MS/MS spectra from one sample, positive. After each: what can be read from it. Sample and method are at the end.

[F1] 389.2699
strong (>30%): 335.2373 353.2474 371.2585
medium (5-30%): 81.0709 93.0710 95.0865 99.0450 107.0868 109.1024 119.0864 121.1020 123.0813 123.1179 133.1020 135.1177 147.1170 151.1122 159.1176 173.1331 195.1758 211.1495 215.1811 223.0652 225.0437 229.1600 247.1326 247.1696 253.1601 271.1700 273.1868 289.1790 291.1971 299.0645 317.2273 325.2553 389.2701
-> The ion is C24H37O4+. Likely class: Steroids and steroid derivatives. RT 1092 s.
Fragment ions: m/z 81.0709 C6H9+; m/z 93.0710 C7H9+; m/z 95.0865 C7H11+; m/z 99.0450 C5H7O2+; m/z 107.0868 C8H11+; m/z 109.1024 C8H13+; m/z 119.0864 C9H11+; m/z 121.1020 C9H13+; m/z 123.0813 C8H11O+; m/z 123.1179 C9H15+; m/z 133.1020 C10H13+; m/z 135.1177 C10H15+; m/z 147.1170 C11H15+; m/z 151.1122 C10H15O+; m/z 159.1176 C12H15+; m/z 173.1331 C13H17+; m/z 195.1758 C13H23O+; m/z 211.1495 C16H19+; m/z 215.1811 C16H23+; m/z 229.1600 C16H21O+; m/z 247.1696 C16H23O2+; m/z 271.1700 C18H23O2+; m/z 273.1868 C18H25O2+; m/z 291.1971 C18H27O3+ (loss of C6H10O); m/z 317.2273 C24H29+ (loss of H8O4); m/z 325.2553 C23H33O+ (loss of CH2O2 + H2O); m/z 335.2373 C24H31O+ (loss of 3 H2O); m/z 371.2585 C24H35O3+ (loss of H2O); m/z 389.2701 C24H37O4+ (precursor)
Candidates, with the chance of each: 3,12-Diketocholanic acid, CC(CCC(=O)O)C1CCC2C3CCC4CC(=O)CCC4(C)C3CC(=O)C12C as [M+H]+, p=17%; 7-Ketodeoxycholic acid, CC(CCC(=O)O)C1CCC2C3C(=O)CC4CC(O)CCC4(C)C3CC(O)C12C as [M+H-H2O]+, p=11%; 3beta-Hydroxy-7-oxochol-5-en-24-oic Acid, CC(CCC(=O)O)C1CCC2C3C(=O)C=C4CC(O)CCC4(C)C3CCC12C as [M+H]+, p=10%; 3,6-Diketocholanic acid, CC(CCC(=O)O)C1CCC2C3CC(=O)C4CC(=O)CCC4(C)C3CCC12C as [M+H]+, p=5%; not listed, p=57%

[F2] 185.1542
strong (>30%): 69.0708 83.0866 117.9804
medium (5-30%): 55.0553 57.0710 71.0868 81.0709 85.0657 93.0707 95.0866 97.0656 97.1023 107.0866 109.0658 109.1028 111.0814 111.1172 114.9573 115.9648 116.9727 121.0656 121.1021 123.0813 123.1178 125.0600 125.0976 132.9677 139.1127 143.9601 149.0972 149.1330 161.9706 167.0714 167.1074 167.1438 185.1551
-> Ion C11H21O2+, likely [M+H]+ of C11H20O2; structure open. RT 1092 s.
Fragment ions: m/z 55.0553 C4H7+; m/z 57.0710 C4H9+; m/z 69.0708 C5H9+; m/z 71.0868 C5H11+; m/z 81.0709 C6H9+; m/z 83.0866 C6H11+; m/z 85.0657 C5H9O+; m/z 93.0707 C7H9+ (loss of C4H12O2); m/z 95.0866 C7H11+ (loss of C4H10O2); m/z 97.0656 C6H9O+ (loss of C5H12O); m/z 97.1023 C7H13+ (loss of C4H8O2); m/z 107.0866 C8H11+ (loss of C3H10O2); m/z 111.0814 C7H11O+ (loss of C4H10O); m/z 111.1172 C8H15+ (loss of C3H6O2); m/z 121.1021 C9H13+ (loss of C2H8O2); m/z 123.0813 C8H11O+ (loss of C3H10O); m/z 123.1178 C9H15+ (loss of C2H6O2); m/z 125.0976 C8H13O+ (loss of C3H8O); m/z 139.1127 C9H15O+ (loss of C2H6O); m/z 149.1330 C11H17+ (loss of 2 H2O); m/z 167.1438 C11H19O+ (loss of H2O); m/z 185.1551 C11H21O2+ (precursor)

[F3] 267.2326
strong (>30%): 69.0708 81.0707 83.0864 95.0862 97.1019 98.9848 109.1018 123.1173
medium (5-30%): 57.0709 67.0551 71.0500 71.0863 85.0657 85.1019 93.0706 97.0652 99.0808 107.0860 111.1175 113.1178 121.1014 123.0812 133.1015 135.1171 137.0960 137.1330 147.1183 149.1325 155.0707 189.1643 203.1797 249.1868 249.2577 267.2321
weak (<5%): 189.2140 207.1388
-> Ion C17H31O2+, likely [M+H]+ of C17H30O2; structure open. RT 1093 s.
Fragment ions: m/z 57.0709 C4H9+; m/z 67.0551 C5H7+; m/z 69.0708 C5H9+; m/z 71.0500 C4H7O+; m/z 71.0863 C5H11+; m/z 81.0707 C6H9+; m/z 83.0864 C6H11+; m/z 85.0657 C5H9O+; m/z 85.1019 C6H13+; m/z 93.0706 C7H9+; m/z 95.0862 C7H11+; m/z 97.0652 C6H9O+; m/z 97.1019 C7H13+; m/z 99.0808 C6H11O+; m/z 107.0860 C8H11+; m/z 109.1018 C8H13+; m/z 111.1175 C8H15+; m/z 121.1014 C9H13+; m/z 123.0812 C8H11O+; m/z 123.1173 C9H15+; m/z 133.1015 C10H13+; m/z 135.1171 C10H15+; m/z 137.0960 C9H13O+; m/z 137.1330 C10H17+; m/z 149.1325 C11H17+; m/z 189.1643 C14H21+ (loss of C3H10O2); m/z 203.1797 C15H23+ (loss of C2H8O2); m/z 267.2321 C17H31O2+ (precursor)

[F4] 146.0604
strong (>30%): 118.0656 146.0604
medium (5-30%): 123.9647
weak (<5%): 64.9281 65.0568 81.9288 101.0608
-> The ion is C9H8NO+. This scan alone may not settle the call. RT 1094 s.
Fragment ions: m/z 118.0656 C8H8N+ (loss of CO); m/z 146.0604 C9H8NO+ (precursor)

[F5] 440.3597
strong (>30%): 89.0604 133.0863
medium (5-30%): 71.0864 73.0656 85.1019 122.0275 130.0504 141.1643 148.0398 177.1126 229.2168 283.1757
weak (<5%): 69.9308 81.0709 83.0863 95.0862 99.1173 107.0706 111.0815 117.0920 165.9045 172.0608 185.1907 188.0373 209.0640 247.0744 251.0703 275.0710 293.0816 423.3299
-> Tentatively CCCCCCCCCCOCCOCCOCCOCCOCCOCCO or a related isomer (C22H46O7, [M+NH4]+). RT 1094 s.
Fragment ions: m/z 71.0864 C5H11+; m/z 73.0656 C4H9O+; m/z 85.1019 C6H13+; m/z 89.0604 C4H9O2+; m/z 133.0863 C6H13O3+; m/z 141.1643 C10H21+; m/z 177.1126 C8H17O4+; m/z 229.2168 C14H29O2+; m/z 283.1757 C12H27O7+
Candidates for C22H46O7 [M+NH4]+, with the chance of each: CCCCCCCCCCOCCOCCOCCOCCOCCOCCO, p=62%; CC(C)CCCCCCCOCCOCCOCCOCCOCCOCCO, p=6%; not listed, p=32%

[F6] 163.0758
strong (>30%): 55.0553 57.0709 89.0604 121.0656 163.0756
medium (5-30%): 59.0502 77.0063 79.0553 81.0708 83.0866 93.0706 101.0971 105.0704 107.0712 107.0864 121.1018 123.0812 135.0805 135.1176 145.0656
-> The ion is C10H11O2+. RT 1095 s.

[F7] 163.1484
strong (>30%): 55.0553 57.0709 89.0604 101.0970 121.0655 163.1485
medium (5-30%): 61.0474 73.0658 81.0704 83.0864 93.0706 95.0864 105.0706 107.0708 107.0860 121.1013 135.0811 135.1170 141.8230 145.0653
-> Ion formula probably C12H19+. May be an in-source fragment. RT 1095 s.

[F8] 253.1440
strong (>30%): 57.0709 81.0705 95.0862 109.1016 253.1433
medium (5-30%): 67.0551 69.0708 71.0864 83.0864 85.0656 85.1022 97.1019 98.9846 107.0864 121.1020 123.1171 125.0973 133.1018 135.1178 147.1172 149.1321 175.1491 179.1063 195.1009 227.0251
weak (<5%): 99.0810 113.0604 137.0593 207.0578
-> Ion formula probably C14H21O4+. RT 1096 s.
Fragment ions: m/z 57.0709 C4H9+; m/z 67.0551 C5H7+; m/z 69.0708 C5H9+; m/z 71.0864 C5H11+; m/z 81.0705 C6H9+; m/z 83.0864 C6H11+; m/z 85.0656 C5H9O+; m/z 85.1022 C6H13+; m/z 95.0862 C7H11+; m/z 97.1019 C7H13+; m/z 99.0810 C6H11O+; m/z 107.0864 C8H11+; m/z 109.1016 C8H13+; m/z 113.0604 C6H9O2+; m/z 121.1020 C9H13+; m/z 123.1171 C9H15+; m/z 125.0973 C8H13O+; m/z 133.1018 C10H13+; m/z 135.1178 C10H15+; m/z 147.1172 C11H15+; m/z 175.1491 C13H19+ (loss of CH2O4); m/z 253.1433 C14H21O4+ (precursor)

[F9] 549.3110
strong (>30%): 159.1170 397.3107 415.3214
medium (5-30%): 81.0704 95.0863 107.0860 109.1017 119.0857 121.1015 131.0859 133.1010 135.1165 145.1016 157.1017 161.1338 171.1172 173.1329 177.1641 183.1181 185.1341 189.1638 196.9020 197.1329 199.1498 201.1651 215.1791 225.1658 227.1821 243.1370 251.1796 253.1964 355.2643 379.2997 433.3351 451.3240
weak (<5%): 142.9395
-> Ion formula probably C27H49O9S+. RT 1096 s.

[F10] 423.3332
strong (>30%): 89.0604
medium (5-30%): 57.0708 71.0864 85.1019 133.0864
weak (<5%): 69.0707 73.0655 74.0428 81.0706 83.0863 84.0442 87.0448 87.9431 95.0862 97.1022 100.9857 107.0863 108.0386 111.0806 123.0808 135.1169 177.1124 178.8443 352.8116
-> Tentatively CCCCCCCCCCOCCOCCOCCOCCOCCOCCO or a related isomer (C22H46O7, [M+H]+). RT 1096 s.
Fragment ions: m/z 57.0708 C4H9+; m/z 71.0864 C5H11+; m/z 85.1019 C6H13+; m/z 89.0604 C4H9O2+; m/z 133.0864 C6H13O3+
Candidates for C22H46O7 [M+H]+, with the chance of each: CCCCCCCCCCOCCOCCOCCOCCOCCOCCO, p=59%; not listed, p=41%

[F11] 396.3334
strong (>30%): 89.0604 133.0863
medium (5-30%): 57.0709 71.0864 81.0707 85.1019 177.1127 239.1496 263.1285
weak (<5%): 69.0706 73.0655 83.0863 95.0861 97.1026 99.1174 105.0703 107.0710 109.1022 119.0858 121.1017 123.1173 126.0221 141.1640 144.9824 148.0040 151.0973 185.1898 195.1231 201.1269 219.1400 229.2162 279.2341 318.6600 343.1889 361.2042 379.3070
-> Tentatively 2-[2-[2-[2-(2-decoxyethoxy)ethoxy]ethoxy]ethoxy]ethanol, CCCCCCCCCCOCCOCCOCCOCCOCCO or a related isomer (C20H42O6, [M+NH4]+). RT 1098 s.
Fragment ions: m/z 57.0709 C4H9+; m/z 71.0864 C5H11+; m/z 81.0707 C6H9+; m/z 85.1019 C6H13+; m/z 89.0604 C4H9O2+; m/z 133.0863 C6H13O3+; m/z 177.1127 C8H17O4+; m/z 239.1496 C10H23O6+
Candidates for C20H42O6 [M+NH4]+, with the chance of each: 2-[2-[2-[2-(2-decoxyethoxy)ethoxy]ethoxy]ethoxy]ethanol, CCCCCCCCCCOCCOCCOCCOCCOCCO, p=51%; CCCCC(C)CCCCOCCOCCOCCOCCOCCO, p=6%; CCCCCCC(C)CCOCCOCCOCCOCCOCCO, p=5%; CC(C)CCCCCCCOCCOCCOCCOCCOCCO, p=4%; CCCCCC(C)CCCOCCOCCOCCOCCOCCO, p=4%; not listed, p=30%

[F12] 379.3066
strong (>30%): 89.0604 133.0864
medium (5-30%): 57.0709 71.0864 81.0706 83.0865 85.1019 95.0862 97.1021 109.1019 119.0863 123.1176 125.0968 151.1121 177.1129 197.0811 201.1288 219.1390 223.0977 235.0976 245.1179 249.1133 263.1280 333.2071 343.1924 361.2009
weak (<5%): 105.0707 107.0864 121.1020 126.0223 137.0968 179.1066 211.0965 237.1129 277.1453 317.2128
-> Ion formula probably C20H43O6+. RT 1099 s.
Fragment ions: m/z 57.0709 C4H9+; m/z 71.0864 C5H11+; m/z 81.0706 C6H9+; m/z 83.0865 C6H11+; m/z 85.1019 C6H13+; m/z 89.0604 C4H9O2+; m/z 95.0862 C7H11+; m/z 97.1021 C7H13+; m/z 109.1019 C8H13+; m/z 119.0863 C9H11+; m/z 123.1176 C9H15+; m/z 125.0968 C8H13O+; m/z 133.0864 C6H13O3+; m/z 151.1121 C10H15O+; m/z 177.1129 C8H17O4+
Candidates for C20H42O6 [M+H]+, with the chance of each: 2-[2-[2-[2-(2-decoxyethoxy)ethoxy]ethoxy]ethoxy]ethanol, CCCCCCCCCCOCCOCCOCCOCCOCCO, p=38%; not listed, p=62%

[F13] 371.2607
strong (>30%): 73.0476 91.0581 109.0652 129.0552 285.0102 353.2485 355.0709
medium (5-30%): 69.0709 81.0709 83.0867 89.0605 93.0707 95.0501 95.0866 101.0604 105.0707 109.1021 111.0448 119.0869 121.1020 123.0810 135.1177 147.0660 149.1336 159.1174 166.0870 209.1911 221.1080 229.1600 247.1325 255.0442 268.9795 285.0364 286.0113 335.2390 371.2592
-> Ion formula probably C24H35O3+. This scan alone may not settle the call. RT 1099 s.

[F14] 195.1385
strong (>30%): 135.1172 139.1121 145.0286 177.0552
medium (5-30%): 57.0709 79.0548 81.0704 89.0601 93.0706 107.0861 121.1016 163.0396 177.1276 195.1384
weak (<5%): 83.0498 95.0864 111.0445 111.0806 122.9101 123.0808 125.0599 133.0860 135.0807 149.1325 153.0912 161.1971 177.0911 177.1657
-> Ion C12H19O2+, likely [M+H]+ of C12H18O2; structure open. RT 1100 s.

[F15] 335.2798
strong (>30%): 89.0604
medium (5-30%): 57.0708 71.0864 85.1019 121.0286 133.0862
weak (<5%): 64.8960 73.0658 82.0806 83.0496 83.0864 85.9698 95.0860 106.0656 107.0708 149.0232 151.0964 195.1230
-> Tentatively 2-[2-[2-(2-decoxyethoxy)ethoxy]ethoxy]ethanol, CCCCCCCCCCOCCOCCOCCOCCO or a related isomer (C18H38O5, [M+H]+). RT 1102 s.
Fragment ions: m/z 57.0708 C4H9+; m/z 71.0864 C5H11+; m/z 85.1019 C6H13+
Candidates for C18H38O5 [M+H]+, with the chance of each: 2-[2-[2-(2-decoxyethoxy)ethoxy]ethoxy]ethanol, CCCCCCCCCCOCCOCCOCCOCCO, p=69%; not listed, p=31%

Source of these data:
Organism: Mus musculus
Acquired on: Q-Exactive
Study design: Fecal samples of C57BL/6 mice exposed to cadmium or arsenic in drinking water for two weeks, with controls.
Medium: drinking water
Time: 2 weeks exposure
Method: nanoLC Q-Exactive positive DDA
Material: feces
Strain: C57BL/6
Study: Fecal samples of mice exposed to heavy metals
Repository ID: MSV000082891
